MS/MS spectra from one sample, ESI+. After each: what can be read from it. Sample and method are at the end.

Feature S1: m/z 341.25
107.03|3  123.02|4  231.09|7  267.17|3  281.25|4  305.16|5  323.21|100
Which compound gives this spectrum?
Tentative composition C23H33O2+. This spectrum alone may not be enough to confirm it. Retention 69.1 min. Energy setting: 35.

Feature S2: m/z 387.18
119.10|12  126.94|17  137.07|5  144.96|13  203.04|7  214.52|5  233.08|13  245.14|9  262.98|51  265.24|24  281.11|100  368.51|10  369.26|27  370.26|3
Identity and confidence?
Tentative composition C22H27O6+. This spectrum alone may not be enough to confirm it. Retention 72.3 min. Energy setting: 35.

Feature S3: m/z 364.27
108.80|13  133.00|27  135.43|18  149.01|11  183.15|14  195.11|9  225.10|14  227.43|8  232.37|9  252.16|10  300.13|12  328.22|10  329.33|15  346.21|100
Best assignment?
Tentative composition C18H38NO6+. This spectrum alone may not be enough to confirm it. Retention 71.9 min. Energy setting: 35.

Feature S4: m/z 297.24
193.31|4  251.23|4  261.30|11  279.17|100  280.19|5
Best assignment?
Tentative composition C18H33O3+. This spectrum alone may not be enough to confirm it. Retention 68.6 min. Energy setting: 35.

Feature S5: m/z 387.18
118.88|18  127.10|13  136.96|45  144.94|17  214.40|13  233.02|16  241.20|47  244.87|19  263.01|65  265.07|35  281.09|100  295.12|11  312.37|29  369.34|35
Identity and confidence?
Tentative composition C22H27O6+. This spectrum alone may not be enough to confirm it. Retention 72.0 min. Energy setting: 35.

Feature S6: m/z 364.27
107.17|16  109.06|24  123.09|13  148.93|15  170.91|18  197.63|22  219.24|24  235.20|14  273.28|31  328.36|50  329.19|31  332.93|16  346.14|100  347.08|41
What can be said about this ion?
Tentative composition C18H38NO6+. This spectrum alone may not be enough to confirm it. Retention 72.4 min. Energy setting: 35.

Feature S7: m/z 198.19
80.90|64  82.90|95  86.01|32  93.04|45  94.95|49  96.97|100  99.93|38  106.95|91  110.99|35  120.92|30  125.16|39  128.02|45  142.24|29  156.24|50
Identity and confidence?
Tentative composition C12H24NO+. This spectrum alone may not be enough to confirm it. Retention 70.4 min. Energy setting: 35.

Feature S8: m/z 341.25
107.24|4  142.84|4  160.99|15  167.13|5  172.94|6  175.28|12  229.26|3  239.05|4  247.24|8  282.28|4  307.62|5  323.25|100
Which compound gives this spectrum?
Tentative composition C23H33O2+. This spectrum alone may not be enough to confirm it. Retention 68.3 min. Energy setting: 35.

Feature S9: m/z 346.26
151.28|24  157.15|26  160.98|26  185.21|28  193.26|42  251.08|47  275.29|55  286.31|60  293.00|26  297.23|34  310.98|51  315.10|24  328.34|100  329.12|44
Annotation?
Tentative composition C18H36NO5+. This spectrum alone may not be enough to confirm it. Retention 70.0 min. Energy setting: 35.

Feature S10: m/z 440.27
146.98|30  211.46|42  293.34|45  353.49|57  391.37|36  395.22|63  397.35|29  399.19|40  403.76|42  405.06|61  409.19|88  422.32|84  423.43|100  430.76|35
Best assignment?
Tentative composition C20H42NO7S+. This spectrum alone may not be enough to confirm it. Retention 68.5 min. Energy setting: 35.

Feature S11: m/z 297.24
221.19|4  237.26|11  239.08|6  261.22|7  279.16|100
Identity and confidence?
Tentative composition C18H33O3+. This spectrum alone may not be enough to confirm it. Retention 71.3 min. Energy setting: 35.

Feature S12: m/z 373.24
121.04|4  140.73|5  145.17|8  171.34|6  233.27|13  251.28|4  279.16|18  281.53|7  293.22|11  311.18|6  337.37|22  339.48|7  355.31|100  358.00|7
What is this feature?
Tentative composition C23H33O4+. This spectrum alone may not be enough to confirm it. Retention 69.5 min. Energy setting: 35.

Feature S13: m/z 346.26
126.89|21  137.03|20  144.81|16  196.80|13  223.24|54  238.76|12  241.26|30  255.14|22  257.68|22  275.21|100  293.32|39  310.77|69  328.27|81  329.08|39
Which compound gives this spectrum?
Tentative composition C18H36NO5+. This spectrum alone may not be enough to confirm it. Retention 70.8 min. Energy setting: 35.

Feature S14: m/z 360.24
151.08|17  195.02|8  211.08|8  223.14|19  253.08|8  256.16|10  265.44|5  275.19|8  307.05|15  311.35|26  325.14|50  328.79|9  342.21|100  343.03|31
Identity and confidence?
Tentative composition C18H34NO6+. This spectrum alone may not be enough to confirm it. Retention 69.7 min. Energy setting: 35.

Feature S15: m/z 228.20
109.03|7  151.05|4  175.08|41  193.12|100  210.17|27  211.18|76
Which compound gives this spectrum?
Tentative composition C13H26NO2+. A better scan would help confirm this. Retention 70.7 min. Energy setting: 35.

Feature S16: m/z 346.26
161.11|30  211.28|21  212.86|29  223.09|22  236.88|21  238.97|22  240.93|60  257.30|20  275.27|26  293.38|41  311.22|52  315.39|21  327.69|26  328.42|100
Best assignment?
Tentative composition C18H36NO5+. This spectrum alone may not be enough to confirm it. Retention 71.3 min. Energy setting: 35.

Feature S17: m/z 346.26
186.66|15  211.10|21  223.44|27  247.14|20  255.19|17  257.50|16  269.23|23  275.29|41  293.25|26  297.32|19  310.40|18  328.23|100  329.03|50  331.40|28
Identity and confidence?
Tentative composition C18H36NO5+. This spectrum alone may not be enough to confirm it. Retention 69.2 min. Energy setting: 35.

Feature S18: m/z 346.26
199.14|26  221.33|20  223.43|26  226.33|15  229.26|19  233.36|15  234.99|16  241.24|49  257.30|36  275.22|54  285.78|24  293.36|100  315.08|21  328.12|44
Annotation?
Tentative composition C18H36NO5+. This spectrum alone may not be enough to confirm it. Retention 72.4 min. Energy setting: 35.

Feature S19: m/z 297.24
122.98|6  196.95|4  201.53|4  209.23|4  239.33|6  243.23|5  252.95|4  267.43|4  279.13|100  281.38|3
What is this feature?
Tentative composition C18H33O3+. This spectrum alone may not be enough to confirm it. Retention 69.8 min. Energy setting: 35.

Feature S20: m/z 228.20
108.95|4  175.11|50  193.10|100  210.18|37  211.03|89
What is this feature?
Tentative composition C13H26NO2+. A better scan would help confirm this. Retention 70.3 min. Energy setting: 35.

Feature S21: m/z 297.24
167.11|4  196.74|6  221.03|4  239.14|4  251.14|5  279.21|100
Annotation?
Tentative composition C18H33O3+. This spectrum alone may not be enough to confirm it. Retention 69.1 min. Energy setting: 35.

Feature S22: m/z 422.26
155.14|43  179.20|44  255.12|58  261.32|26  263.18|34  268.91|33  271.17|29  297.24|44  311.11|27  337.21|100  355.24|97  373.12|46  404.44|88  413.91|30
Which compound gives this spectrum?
Tentative composition C23H36NO6+. This spectrum alone may not be enough to confirm it. The spectrum may be mixed. Retention 71.8 min. Energy setting: 35.

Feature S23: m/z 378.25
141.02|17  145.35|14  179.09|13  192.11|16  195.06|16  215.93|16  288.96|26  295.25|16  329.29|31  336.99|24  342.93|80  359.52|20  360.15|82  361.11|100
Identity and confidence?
Tentative composition C18H36NO7+. This spectrum alone may not be enough to confirm it. Retention 71.6 min. Energy setting: 35.

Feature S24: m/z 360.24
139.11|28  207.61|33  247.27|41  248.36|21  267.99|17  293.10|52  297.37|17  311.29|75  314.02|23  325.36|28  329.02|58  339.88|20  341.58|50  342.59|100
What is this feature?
Tentative composition C18H34NO6+. This spectrum alone may not be enough to confirm it. The spectrum may be mixed. Retention 71.3 min. Energy setting: 35.

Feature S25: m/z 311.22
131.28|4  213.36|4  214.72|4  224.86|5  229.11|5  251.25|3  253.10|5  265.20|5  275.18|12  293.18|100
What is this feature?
Tentative composition C18H31O4+. This spectrum alone may not be enough to confirm it. Retention 68.8 min. Energy setting: 35.

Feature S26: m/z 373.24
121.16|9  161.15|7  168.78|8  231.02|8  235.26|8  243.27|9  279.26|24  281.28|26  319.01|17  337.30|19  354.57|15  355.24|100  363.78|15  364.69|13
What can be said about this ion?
Tentative composition C23H33O4+. This spectrum alone may not be enough to confirm it. Retention 69.9 min. Energy setting: 35.

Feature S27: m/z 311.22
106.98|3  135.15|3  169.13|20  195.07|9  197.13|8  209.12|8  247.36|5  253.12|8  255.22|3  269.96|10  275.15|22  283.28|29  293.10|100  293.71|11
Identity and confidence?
Tentative composition C18H31O4+. This spectrum alone may not be enough to confirm it. Retention 70.5 min. Energy setting: 35.

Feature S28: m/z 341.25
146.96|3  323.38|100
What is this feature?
Tentative composition C23H33O2+. This spectrum alone may not be enough to confirm it. Retention 71.6 min. Energy setting: 35.

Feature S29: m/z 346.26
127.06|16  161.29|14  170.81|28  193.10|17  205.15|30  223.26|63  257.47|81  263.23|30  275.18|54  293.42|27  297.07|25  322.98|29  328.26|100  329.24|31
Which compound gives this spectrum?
Tentative composition C18H36NO5+. This spectrum alone may not be enough to confirm it. Retention 68.8 min. Energy setting: 35.

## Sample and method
Mass spectrometer: LTQ-FT (Thermo Fisher Scientific)
This injection: blank injection
Dataset: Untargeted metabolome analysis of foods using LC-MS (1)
